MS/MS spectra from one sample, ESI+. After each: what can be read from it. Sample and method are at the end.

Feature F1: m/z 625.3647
283.262,0.17 [C18H35O2+]; 284.264,0.04; 297.260,0.02; 347.262,0.03; 542.440,0.02; 545.402,1.00 [C28H58NaO8+]; 546.405,0.35; 547.404,0.06; 609.439,0.03
-> C28H58NaO11S+; most likely C28H58O11S as [M+Na]+. No structure assigned. (p = 0.79). RT = 7.6 min.
Ranked candidates for C28H58O11S [M+Na]+: CCCCCCCCCCCCCCOCCOCCOCCOCCOCCOCCOCCOS(=O)(=O)O, p=51% | something else, p=49%

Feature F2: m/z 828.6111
95.084,0.04 [C7H11+]; 109.098,0.04; 127.034,0.04; 177.110,0.07 [C8H17O4+]; 263.910,0.06; 272.088,0.04; 285.046,0.05; 309.279,0.94 [C20H37O2+]; 310.281,0.35; 311.286,0.10; 338.109,0.05 [C12H20NO10+]; 371.253,0.04 [C24H35O3+]; 640.098,0.04; 811.574,0.11 [C42H83O14+]; 812.572,0.08 [C41H82NO14+]; 825.437,0.07; 825.965,0.06; 828.603,1.00 [precursor]
-> C42H86NO14+; most likely C42H82O14 as [M+NH4]+. No structure assigned. This scan alone may not settle the call. (p = 0.76). RT = 7.6 min.
Ranked candidates for C42H82O14 [M+NH4]+: CCCCCCCCC=CCCCCCCCC(=O)OCCOCCOCCOCCOCCOCCOCCOCCOCCOCCOCCOCCO, p=41% | CCCCCCCCC=CCCCCCCCC(=O)C(O)COCCOCCOCCOCCOCCOCCOCCOCCOCCOCCOCCO, p=3% | something else, p=56%

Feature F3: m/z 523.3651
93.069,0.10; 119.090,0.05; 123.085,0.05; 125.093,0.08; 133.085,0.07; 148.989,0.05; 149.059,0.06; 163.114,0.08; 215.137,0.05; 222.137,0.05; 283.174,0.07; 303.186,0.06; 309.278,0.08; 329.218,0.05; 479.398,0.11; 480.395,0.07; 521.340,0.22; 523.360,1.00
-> Tentative composition C28H52NaO7+. Another ion of the same compound would help confirm this. RT = 7.8 min

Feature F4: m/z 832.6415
133.085,0.04 [C6H13O3+]; 266.882,0.04; 433.294,0.04 [C26H41O5+]; 452.327,0.04 [C33H42N+]; 459.276,0.04 [C20H43O11+]; 467.361,0.04 [C24H51O8+]; 470.332,0.04 [C22H48NO9+]; 471.345,0.07; 478.413,0.04 [C26H56NO6+]; 479.340,0.04; 550.255,0.04; 578.544,0.05; 815.613,0.09 [C42H87O14+]; 816.606,0.07 [C41H86NO14+]; 829.552,0.05; 829.720,0.04; 830.575,0.04; 832.636,1.00 [precursor]
-> Tentative composition C42H90NO14+. This scan alone may not settle the call. (p = 0.83). RT = 7.8 min

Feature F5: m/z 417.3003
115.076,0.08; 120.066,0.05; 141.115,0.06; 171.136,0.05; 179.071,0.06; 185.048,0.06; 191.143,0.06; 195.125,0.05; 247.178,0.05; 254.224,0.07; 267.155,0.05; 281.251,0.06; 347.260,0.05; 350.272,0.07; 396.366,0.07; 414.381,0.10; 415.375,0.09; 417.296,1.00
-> Tentative composition C24H42NaO4+. Another ion of the same compound would help confirm this. RT = 7.9 min

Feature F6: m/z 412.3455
95.086,0.08 [C7H11+]; 97.064,0.14 [C6H9O+]; 98.067,0.02; 123.080,0.14 [C8H11O+]; 124.082,0.03; 135.117,0.02; 141.091,1.00 [C8H13O2+]; 142.094,0.09; 159.101,0.05 [C8H15O3+]; 219.211,0.04; 237.220,0.12 [C16H29O+]; 238.225,0.02; 255.231,0.03; 377.302,0.19 [C24H41O3+]; 378.309,0.04; 395.313,0.08 [C24H43O4+]; 395.363,0.04; 396.319,0.03
-> Tentative composition C24H46NO4+. This scan alone may not settle the call. (p = 0.60). RT = 7.9 min

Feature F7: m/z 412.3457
95.087,0.05 [C7H11+]; 97.065,0.24 [C6H9O+]; 105.068,0.04 [C8H9+]; 123.080,0.18 [C8H11O+]; 124.086,0.03; 141.091,1.00 [C8H13O2+]; 142.094,0.13; 143.096,0.04; 159.102,0.07 [C8H15O3+]; 205.198,0.04; 219.212,0.03; 237.221,0.12 [C16H29O+]; 238.234,0.03; 255.231,0.04; 369.200,0.04; 377.304,0.14 [C24H41O3+]; 378.312,0.03; 395.318,0.06
-> Tentative composition C24H46NO4+. This scan alone may not settle the call. (p = 0.65). RT = 8.0 min

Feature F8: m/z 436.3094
105.033,0.23 [C7H5O+]; 107.083,0.09 [C8H11+]; 109.097,0.09; 135.112,0.08; 149.059,1.00 [C9H9O2+]; 150.063,0.15; 177.118,0.09; 183.137,0.09 [C11H19O2+]; 191.172,0.08; 195.121,0.23 [C8H19O5+]; 209.186,0.15; 211.103,0.13; 235.172,0.08; 253.216,0.92 [C16H29O2+]; 254.217,0.29; 269.131,0.09; 347.228,0.13; 391.335,0.12
-> C25H42NO5+; most likely C25H38O5 as [M+NH4]+. No structure assigned. This scan alone may not settle the call. (p = 0.84). RT = 8.0 min

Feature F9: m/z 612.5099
133.085,0.13; 135.080,0.05 [C9H11O+]; 183.219,0.05; 221.135,0.07 [C10H21O5+]; 265.167,0.07; 309.187,0.07 [C14H29O7+]; 313.310,0.13 [C20H41O2+]; 371.236,0.19; 372.229,0.06; 567.359,0.11; 577.449,0.07; 595.475,0.53 [C32H67O9+]; 596.482,0.19; 597.476,0.06; 609.439,0.08; 610.396,0.06; 610.430,0.11; 612.504,1.00 [precursor]
-> Tentatively CCCCCCCCCCCCCCCCOCCOCCOCCOCCOCCOCCOCCOCCO or a related isomer (C32H66O9, [M+NH4]+). This scan alone may not settle the call. (p = 0.52). RT = 8.0 min.
Ranked candidates for C32H66O9 [M+NH4]+: CCCCCCCCCCCCCCCCOCCOCCOCCOCCOCCOCCOCCOCCO, p=52% | something else, p=48%

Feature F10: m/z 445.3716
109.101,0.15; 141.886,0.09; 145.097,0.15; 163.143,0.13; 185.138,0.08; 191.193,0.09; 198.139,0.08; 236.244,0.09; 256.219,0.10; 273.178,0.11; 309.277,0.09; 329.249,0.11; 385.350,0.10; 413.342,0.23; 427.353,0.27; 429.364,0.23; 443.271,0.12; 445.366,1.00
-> Tentative composition C29H49O3+. This scan alone may not settle the call. RT = 8.0 min

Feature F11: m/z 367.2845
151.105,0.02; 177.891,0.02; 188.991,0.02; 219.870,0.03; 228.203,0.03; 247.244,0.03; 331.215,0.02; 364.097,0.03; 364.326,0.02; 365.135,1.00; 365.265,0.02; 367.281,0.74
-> Composition C20H40NaO4+; not identified further. Another ion of the same compound would help confirm this. Much of the strong signal is not assigned to this ion. RT = 8.0 min

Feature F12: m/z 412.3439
96.087,0.07; 105.070,0.08 [C8H9+]; 121.100,0.09 [C9H13+]; 124.162,0.07; 125.056,0.07; 127.074,0.07 [C7H11O2+]; 134.994,0.07; 141.091,1.00 [C8H13O2+]; 142.092,0.11; 219.211,0.12 [C16H27+]; 237.218,0.52 [C16H29O+]; 238.219,0.07; 371.368,0.07; 375.283,0.07; 376.304,0.07; 377.306,0.13 [C24H41O3+]; 393.357,0.09; 395.303,0.09
-> Tentative composition C24H46NO4+. (p = 0.54). RT = 8.0 min

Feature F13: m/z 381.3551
103.054,0.13 [C8H7+]; 123.083,0.08; 130.077,0.11; 131.084,0.09 [C10H11+]; 133.099,0.11 [C10H13+]; 139.145,0.12; 145.101,0.30 [C11H13+]; 147.116,0.11 [C11H15+]; 149.132,0.11 [C11H17+]; 159.115,0.13 [C12H15+]; 165.162,0.10 [C12H21+]; 173.134,0.09; 185.131,0.14 [C14H17+]; 257.233,0.08; 283.248,0.08; 287.274,0.10 [C21H35+]; 311.191,0.11; 381.351,1.00 [precursor]
-> Tentative composition C28H45+. This scan alone may not settle the call. (p = 0.89). RT = 8.2 min

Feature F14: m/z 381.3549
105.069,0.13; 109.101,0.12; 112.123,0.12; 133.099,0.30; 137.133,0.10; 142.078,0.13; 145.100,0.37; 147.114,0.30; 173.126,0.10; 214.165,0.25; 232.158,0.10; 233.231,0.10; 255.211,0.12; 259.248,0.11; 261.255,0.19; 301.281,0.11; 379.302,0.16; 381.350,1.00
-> Tentative composition C28H45+. This scan alone may not settle the call. RT = 8.2 min

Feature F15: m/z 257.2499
95.086,0.04; 103.074,0.07 [C5H11O2+]; 117.092,0.07 [C6H13O2+]; 123.116,0.06 [C9H15+]; 131.105,0.06 [C7H15O2+]; 145.123,0.06 [C8H17O2+]; 146.102,0.05; 159.142,0.06; 173.150,0.07; 187.156,0.04; 191.181,0.07; 209.191,0.05 [C14H25O+]; 211.205,0.06 [C14H27O+]; 229.217,1.00 [C14H29O2+]; 230.220,0.16; 247.226,0.21; 248.232,0.06; 255.233,0.14
-> Tentatively Ethyl myristate, CCCCCCCCCCCCCC(=O)OCC or a related isomer (C16H32O2, [M+H]+). (p = 0.62). RT = 8.3 min.
Ranked candidates for C16H32O2 [M+H]+: Ethyl myristate, CCCCCCCCCCCCCC(=O)OCC, p=62% | something else, p=38%

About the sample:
Source: Homo sapiens
Instrument: maXis
Material: skin swab
Dataset: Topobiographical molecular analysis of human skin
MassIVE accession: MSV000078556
